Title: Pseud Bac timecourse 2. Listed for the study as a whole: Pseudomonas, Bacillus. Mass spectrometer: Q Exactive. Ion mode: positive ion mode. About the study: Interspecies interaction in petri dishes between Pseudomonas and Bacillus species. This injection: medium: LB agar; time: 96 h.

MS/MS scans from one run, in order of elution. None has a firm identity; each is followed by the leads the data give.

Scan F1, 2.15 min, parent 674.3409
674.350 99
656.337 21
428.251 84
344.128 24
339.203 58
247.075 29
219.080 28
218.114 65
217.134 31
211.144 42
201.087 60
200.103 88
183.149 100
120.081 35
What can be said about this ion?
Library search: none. No confident formula. By mass alone: 120.081 C8H10N+. Often a marker: 120.081 (phenylalanine immonium); isomers are possible.

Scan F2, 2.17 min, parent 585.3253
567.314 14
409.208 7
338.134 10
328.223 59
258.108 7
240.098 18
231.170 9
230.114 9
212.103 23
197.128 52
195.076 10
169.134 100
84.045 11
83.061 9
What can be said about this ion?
[M+H]+ of C26H44N6O9; a weak lead is CC(C)CC(NC(=O)C(NC(=O)C1CCCN1C(=O)C(CCC(=O)O)NC(=O)C(N)CCC(N)=O)C(C)C)C(=O)O or something close to it. Likely class: Carboxylic acids and derivatives.
Ranked candidates for C26H44N6O9 [M+H]+: CC(C)CC(NC(=O)C(NC(=O)C1CCCN1C(=O)C(CCC(=O)O)NC(=O)C(N)CCC(N)=O)C(C)C)C(=O)O 0.34; other 0.66
Peak formulas, by exact mass: m/z 567.314 C26H43N6O8+ (loss of H2O); m/z 409.208 C19H29N4O6+ (loss of C7H16N2O3); m/z 338.134 C15H20N3O6+; m/z 328.223 C16H30N3O4+; m/z 258.108 C10H16N3O5+; m/z 240.098 C10H14N3O4+; m/z 231.170 C11H23N2O3+; m/z 230.114 C9H16N3O4+; m/z 212.103 C9H14N3O3+; m/z 197.128 C10H17N2O2+; m/z 195.076 C9H11N2O3+; m/z 169.134 C9H17N2O+; m/z 84.045 C4H6NO+; m/z 83.061 C4H7N2+

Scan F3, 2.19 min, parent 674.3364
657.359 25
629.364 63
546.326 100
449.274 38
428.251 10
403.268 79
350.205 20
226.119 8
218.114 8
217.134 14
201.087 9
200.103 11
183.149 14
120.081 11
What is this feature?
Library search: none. No confident formula. By mass alone: 120.081 C8H10N+.
